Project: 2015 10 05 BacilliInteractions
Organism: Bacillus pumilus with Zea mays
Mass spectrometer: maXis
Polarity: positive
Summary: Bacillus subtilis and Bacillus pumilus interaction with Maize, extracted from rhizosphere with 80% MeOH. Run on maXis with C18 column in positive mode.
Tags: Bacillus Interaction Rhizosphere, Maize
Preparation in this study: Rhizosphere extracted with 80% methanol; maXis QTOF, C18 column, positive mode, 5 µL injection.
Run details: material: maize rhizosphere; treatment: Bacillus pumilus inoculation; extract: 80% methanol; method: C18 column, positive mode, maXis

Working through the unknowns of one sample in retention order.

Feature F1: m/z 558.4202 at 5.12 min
very strong (over 50%): [117.0909 [C6H13O2+]	177.0554 [C10H9O3+]]
strong (15 to 50%): [169.0496 [C8H9O4+]	175.1315	178.0542	291.2152 [C15H31O5+]	541.3971 [C27H57O10+ (NH3 lost)]]
medium (4 to 15%): [79.0539 [C6H7+]	83.0144	115.0727	117.1129	119.0877	130.9350	144.1019	149.1332 [C11H17+]	151.0452	166.0901	192.0723	200.0730	225.0962 [C8H17O7+]	229.9725	233.1754 [C12H25O4+]	235.1490 [C18H19+]	245.1111	270.1251	278.8471	293.1117	329.8693	346.2225	350.1364	408.2477	409.2607	423.1523	453.3015	455.0386	512.1126]
Which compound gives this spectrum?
Ion formula probably C27H60NO10+. Estimated probability 0.53.
Structure candidates for C27H56O10 [M+NH4]+, most likely first: PPG (9), CC(O)COC(C)COC(C)COC(C)COC(C)COC(C)COC(C)COC(C)COC(C)CO 0.20; something else 0.80

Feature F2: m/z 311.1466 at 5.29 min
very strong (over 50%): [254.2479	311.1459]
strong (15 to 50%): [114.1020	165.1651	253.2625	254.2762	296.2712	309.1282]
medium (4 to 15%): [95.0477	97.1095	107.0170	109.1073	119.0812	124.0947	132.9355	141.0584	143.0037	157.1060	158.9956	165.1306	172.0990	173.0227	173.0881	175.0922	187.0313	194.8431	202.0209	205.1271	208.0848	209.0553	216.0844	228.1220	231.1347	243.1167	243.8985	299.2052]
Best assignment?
By mass alone: 119.0812 C4H11N2O2+, 114.1020 C5H12N3+. Formula: undetermined. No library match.

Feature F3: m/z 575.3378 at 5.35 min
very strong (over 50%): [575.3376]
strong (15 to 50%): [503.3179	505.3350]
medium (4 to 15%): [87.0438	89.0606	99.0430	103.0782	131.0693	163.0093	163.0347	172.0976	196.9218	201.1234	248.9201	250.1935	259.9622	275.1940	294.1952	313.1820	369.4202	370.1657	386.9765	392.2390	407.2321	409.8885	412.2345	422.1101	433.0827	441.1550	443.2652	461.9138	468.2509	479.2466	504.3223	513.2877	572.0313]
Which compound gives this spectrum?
By mass alone: 89.0606 C4H9O2+, 87.0438 C4H7O2+. Formula: undetermined. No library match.

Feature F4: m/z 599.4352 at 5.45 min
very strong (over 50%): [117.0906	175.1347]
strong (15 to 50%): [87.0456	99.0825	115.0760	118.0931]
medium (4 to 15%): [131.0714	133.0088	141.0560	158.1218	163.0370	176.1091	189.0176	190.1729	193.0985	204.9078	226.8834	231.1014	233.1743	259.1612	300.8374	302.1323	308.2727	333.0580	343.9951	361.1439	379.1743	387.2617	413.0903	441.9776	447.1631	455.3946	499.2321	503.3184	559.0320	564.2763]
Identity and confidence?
[M+H]+ of C30H62O11; best candidate, uncertain: PPG (10), CC(O)COC(C)COC(C)COC(C)COC(C)COC(C)COC(C)COC(C)COC(C)COC(C)CO. Some main peaks are unassigned, so the spectrum may be mixed.

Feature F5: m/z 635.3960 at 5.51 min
very strong (over 50%): [635.3974 [C30H60NaO12+ (precursor)]]
strong (15 to 50%): [563.3733 [C27H56NaO10+ (C3H4O2 lost)]]
medium (4 to 15%): [564.3813]
weak (up to 4%): [87.0475	90.9751	101.0635	127.0578	132.0749	151.0354	166.0899	172.0961	206.0192	207.1279	253.0682	294.1540	322.6545	347.0477	366.0990	371.2372	385.1324	401.8254	418.8398	430.6570	443.2520 [C19H39O11+ (C11H21NaO lost)]	461.2898	465.3210 [C27H45O6+ (C3H15NaO6 lost)]	481.8787	532.2651	539.3154	565.3760	566.8958	567.7036	610.4766	623.0424	632.2171	633.3425]
Best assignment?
Ion formula probably C30H60NaO12+. This ion alone may not settle the call. Estimated probability 0.79.

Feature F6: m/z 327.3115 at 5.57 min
very strong (over 50%): [268.2644 [C17H34NO+ (CH5N3 lost)]	327.3125 [C18H39N4O+ (precursor)]]
strong (15 to 50%): [114.1038	267.2801 [C17H35N2+ (CH4N2O lost)]	269.2671	310.2871 [C18H36N3O+ (NH3 lost)]]
medium (4 to 15%): [84.9585	96.0914	97.0781	101.0635	109.0974	111.1114	115.0842	123.1155	124.0881 [C6H10N3+]	136.0713	137.1333 [C10H17+ (C8H22N4O lost)]	148.0899	152.0634	155.0915	173.0959 [C12H13O+ (C6H26N4 lost)]	182.9929	189.1134	194.1112	198.2100	201.0979	203.1358	204.8595	205.1641	214.2192	242.9308	248.8981	263.1905	285.2821	299.2121	310.1048]
Best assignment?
Likely formula C18H38N4O ([M+H]+, ion C18H39N4O+). Estimated probability 0.74.
Structure candidates for C18H38N4O [M+H]+, most likely first: N-[4-(diaminomethylideneamino)butyl]tridecanamide, CCCCCCCCCCCCC(=O)NCCCCNC(=N)N (in silico) 0.09; 5-(diaminomethylideneamino)-N-dodecylpentanamide, CCCCCCCCCCCCNC(=O)CCCCN=C(N)N 0.08; N-[3-(diaminomethylideneamino)propyl]tetradecanamide, CCCCCCCCCCCCCC(=O)NCCCN=C(N)N 0.07; something else 0.76

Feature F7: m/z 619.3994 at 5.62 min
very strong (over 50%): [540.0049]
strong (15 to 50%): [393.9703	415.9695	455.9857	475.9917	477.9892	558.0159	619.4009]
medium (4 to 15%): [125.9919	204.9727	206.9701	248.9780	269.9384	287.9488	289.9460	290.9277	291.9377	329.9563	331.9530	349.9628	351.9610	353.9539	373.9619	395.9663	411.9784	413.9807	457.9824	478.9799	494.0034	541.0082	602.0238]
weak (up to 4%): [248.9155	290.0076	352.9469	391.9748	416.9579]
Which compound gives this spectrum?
Ion formula probably C30H60NaO11+. Some main peaks are unassigned, so the spectrum may be mixed.

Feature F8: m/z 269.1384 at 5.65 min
very strong (over 50%): [107.0858 [C8H11+ (C6H10O5 lost)]	135.0806 [C9H11O+ (C5H10O4 lost)]]
strong (15 to 50%): [91.0539 [C7H7+ (C7H14O5 lost)]	109.1002 [C8H13+ (C6H8O5 lost)]	136.0843]
medium (4 to 15%): [80.8869	87.0437 [C4H7O2+ (C10H14O3 lost)]	92.0650	94.0655	100.0725	101.0601 [C5H9O2+ (C9H12O3 lost)]	104.0615	105.0731	107.0622	108.0829	111.0820	117.0678	123.0162	125.0600 [C7H9O2+ (C7H12O3 lost)]	131.0491 [C9H7O+ (C5H14O4 lost)]	133.0775	136.9353	137.0989	153.0234	163.0757 [C10H11O2+ (C4H10O3 lost)]	166.8723	170.9653	173.1062	174.0178	186.1136	187.0954 [C9H15O4+ (C5H6O lost)]	188.0648	191.9785	194.0916	196.1217	237.0081]
What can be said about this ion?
Ion formula probably C14H21O5+. Estimated probability 0.56.

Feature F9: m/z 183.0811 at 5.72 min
very strong (over 50%): [105.0339 [C7H5O+ benzoyl]]
medium (4 to 15%): [77.0405	78.0389	78.0530	98.9621	100.8956	101.0755	101.9504	106.0367	111.0170	113.9501	114.0244	120.0240	121.0614	127.9693	128.9315	128.9563	129.0309	132.9721	136.0480	138.0322	165.0728	181.0668	183.0837]
weak (up to 4%): [91.0567	96.0816	97.9672	99.9334	107.0828	117.0009	119.9625	140.9238	152.0582	153.0663	156.0412	160.9116]
Best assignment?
Likely Benzophenone, O=C(c1ccccc1)c1ccccc1 (C13H10O, [M+H]+). A better scan would help confirm this. Estimated probability 0.81.
Structure candidates for C13H10O [M+H]+, most likely first: Benzophenone, O=C(c1ccccc1)c1ccccc1 0.81; something else 0.19

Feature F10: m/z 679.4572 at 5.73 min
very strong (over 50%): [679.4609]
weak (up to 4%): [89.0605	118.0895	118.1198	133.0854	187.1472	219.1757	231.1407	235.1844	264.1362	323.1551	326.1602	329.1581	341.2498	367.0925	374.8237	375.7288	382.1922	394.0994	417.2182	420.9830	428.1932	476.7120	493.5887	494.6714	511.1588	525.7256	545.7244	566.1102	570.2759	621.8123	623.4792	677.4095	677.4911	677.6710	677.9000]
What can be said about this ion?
Ion formula probably C33H68NaO12+. This ion alone may not settle the call.

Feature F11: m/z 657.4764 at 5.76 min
very strong (over 50%): [117.0909 [C6H13O2+]]
strong (15 to 50%): [175.1313	233.1744 [C12H25O4+]]
medium (4 to 15%): [80.0523	99.0798 [C6H11O+]	101.0915	115.0780	118.0960	156.9490	160.1382	170.0204	176.1355	176.8857	212.1077	288.1630	323.1472 [C17H23O6+]	324.1447	328.2389	381.0154	395.8221	420.8485	426.8818	435.4604	445.0424	485.2845	511.0959	555.1372	557.2425	567.0093	567.2035	621.0639	623.8566	633.2974	633.3574	655.2996	655.3454]
What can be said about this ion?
Likely PPG (11), CC(O)COC(C)COC(C)COC(C)COC(C)COC(C)COC(C)COC(C)COC(C)COC(C)COC(C)CO (C33H68O12, [M+H]+). Class: Organooxygen compounds. Estimated probability 0.85.
Structure candidates for C33H68O12 [M+H]+, most likely first: PPG (11), CC(O)COC(C)COC(C)COC(C)COC(C)COC(C)COC(C)COC(C)COC(C)COC(C)COC(C)CO 0.85; something else 0.15

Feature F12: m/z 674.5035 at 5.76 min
very strong (over 50%): [117.0908 [C6H13O2+]	175.1354	233.1738 [C12H25O4+]]
strong (15 to 50%): [118.0957	131.0747	176.1353	234.1769	291.2167 [C15H31O5+]	674.5026 [C33H72NO12+ (precursor)]]
medium (4 to 15%): [97.0644 [C6H9O+]	99.0806 [C6H11O+]	101.0915	117.0526	135.0412	172.0981 [C8H14NO3+]	217.1729	235.1922 [C12H27O4+]	273.1395	323.1385	326.2536	349.2625	385.0973	397.1682	407.2971	414.1375	427.4448	429.5066	439.0858	442.2284	460.4745	461.1400	492.0175	527.9210	559.2906	591.2465	657.4744 [C33H69O12+ (NH3 lost)]]
What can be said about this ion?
Ion formula probably C33H72NO12+. This ion alone may not settle the call. Estimated probability 0.79.

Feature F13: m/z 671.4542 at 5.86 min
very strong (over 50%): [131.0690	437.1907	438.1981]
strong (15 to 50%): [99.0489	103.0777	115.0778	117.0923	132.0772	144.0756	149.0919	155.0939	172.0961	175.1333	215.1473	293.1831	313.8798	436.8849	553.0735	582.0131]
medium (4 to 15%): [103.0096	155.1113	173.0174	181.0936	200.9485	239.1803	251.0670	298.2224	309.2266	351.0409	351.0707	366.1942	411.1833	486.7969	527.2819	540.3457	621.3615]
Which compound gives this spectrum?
By mass alone: 149.0919 C5H13N2O3+, 117.0923 C6H13O2+. Formula: undetermined. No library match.

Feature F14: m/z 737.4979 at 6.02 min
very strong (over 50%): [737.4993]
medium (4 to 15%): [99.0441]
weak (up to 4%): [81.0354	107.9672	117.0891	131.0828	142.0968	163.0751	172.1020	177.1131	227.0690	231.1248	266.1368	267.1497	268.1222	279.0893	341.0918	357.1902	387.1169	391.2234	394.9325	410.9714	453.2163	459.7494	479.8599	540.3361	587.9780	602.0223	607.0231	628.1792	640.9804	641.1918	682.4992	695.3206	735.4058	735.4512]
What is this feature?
Ion formula probably C36H74NaO13+. This ion alone may not settle the call.

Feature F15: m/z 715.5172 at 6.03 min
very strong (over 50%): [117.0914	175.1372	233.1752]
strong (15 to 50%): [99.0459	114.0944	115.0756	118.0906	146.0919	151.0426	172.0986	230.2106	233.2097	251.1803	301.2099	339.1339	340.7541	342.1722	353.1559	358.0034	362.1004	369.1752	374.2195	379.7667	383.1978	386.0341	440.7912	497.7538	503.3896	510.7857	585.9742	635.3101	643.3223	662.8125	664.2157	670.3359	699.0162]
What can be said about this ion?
Ion formula probably C36H75O13+. A better scan would help confirm this.

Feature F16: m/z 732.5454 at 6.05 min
very strong (over 50%): [117.0903 [C6H13O2+]	131.0699 [C6H11O3+]	233.1726]
strong (15 to 50%): [166.0874 [C9H12NO2+]	175.1336 [C9H19O3+]	176.1355	234.1845 [C15H24NO+]	349.2590 [C18H37O6+]	732.5425 [C36H78NO13+ (precursor)]]
medium (4 to 15%): [99.0528	99.0786	115.0751 [C6H11O2+]	118.0938	133.0156	147.0451 [C9H7O2+]	149.0942	153.0898	157.1222 [C9H17O2+]	192.0253	273.2052 [C15H29O4+]	291.2169 [C15H31O5+]	291.2525 [C16H35O4+]	367.2580	372.9591	461.8664	463.2860	478.2717	510.5342	542.8300	580.3282	618.8165	646.1199	682.3383	707.8222	715.5128	715.5477]
What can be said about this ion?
Tentatively PPG (12), CC(O)COC(C)COC(C)COC(C)COC(C)COC(C)COC(C)COC(C)COC(C)COC(C)COC(C)COC(C)CO or a related isomer (C36H74O13, [M+NH4]+). Class: Organooxygen compounds. Estimated probability 0.63.
Structure candidates for C36H74O13 [M+NH4]+, most likely first: PPG (12), CC(O)COC(C)COC(C)COC(C)COC(C)COC(C)COC(C)COC(C)COC(C)COC(C)COC(C)COC(C)CO 0.45; CCCCCCCCCCCCOCCOCCOCCOCCOCCOCCOCCOCCOCCOCCOCCOCCO 0.03; something else 0.52
